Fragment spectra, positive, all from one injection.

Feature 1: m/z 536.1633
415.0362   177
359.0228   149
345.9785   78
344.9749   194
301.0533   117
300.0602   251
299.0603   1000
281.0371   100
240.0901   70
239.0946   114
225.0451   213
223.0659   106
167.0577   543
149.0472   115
Likely siloxane background ion. A better scan would help confirm this. Confidence 0.93. Elutes at 9.3 min.

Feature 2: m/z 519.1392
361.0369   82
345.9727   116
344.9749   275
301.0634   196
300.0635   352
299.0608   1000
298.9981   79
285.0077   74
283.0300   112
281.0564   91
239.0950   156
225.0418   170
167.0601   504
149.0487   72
Likely siloxane background ion. Confidence 0.95. Elutes at 9.3 min.

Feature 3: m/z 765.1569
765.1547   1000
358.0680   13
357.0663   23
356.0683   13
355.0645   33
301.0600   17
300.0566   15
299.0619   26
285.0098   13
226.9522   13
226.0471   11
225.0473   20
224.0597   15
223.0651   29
Likely siloxane background ion. A better scan would help confirm this. Confidence 0.93. Elutes at 9.5 min.

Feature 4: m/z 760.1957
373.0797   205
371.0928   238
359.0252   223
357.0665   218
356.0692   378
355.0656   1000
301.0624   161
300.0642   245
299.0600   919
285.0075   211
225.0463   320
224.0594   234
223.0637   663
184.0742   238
Likely siloxane background ion. Confidence 0.95. Elutes at 9.5 min.

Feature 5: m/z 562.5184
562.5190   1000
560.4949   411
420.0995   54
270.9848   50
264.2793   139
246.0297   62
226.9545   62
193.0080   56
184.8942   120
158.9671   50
Ion formula C36H68NO3+; adduct and structure open. A better scan would help confirm this. Elutes at 9.5 min.

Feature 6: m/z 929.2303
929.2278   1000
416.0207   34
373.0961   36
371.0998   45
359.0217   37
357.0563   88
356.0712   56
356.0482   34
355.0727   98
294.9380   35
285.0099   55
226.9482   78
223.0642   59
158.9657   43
Likely siloxane background ion. A better scan would help confirm this. Confidence 0.91. Elutes at 9.6 min.

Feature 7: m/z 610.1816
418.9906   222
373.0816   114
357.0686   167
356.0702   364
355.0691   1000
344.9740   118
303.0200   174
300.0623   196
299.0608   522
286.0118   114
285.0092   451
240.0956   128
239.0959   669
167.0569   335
Likely siloxane background ion. A better scan would help confirm this. Confidence 0.91. Elutes at 9.7 min.

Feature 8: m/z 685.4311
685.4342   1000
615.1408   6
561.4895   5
Tentative composition C42H63NaO4P+. This ion alone may not settle the call. Elutes at 9.7 min.

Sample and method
Source given for the study: animalia
Acquired on: maXis
Preparation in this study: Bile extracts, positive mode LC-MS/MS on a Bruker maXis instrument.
Material: bile
Method: positive mode LC-MS/MS, maXis
Project: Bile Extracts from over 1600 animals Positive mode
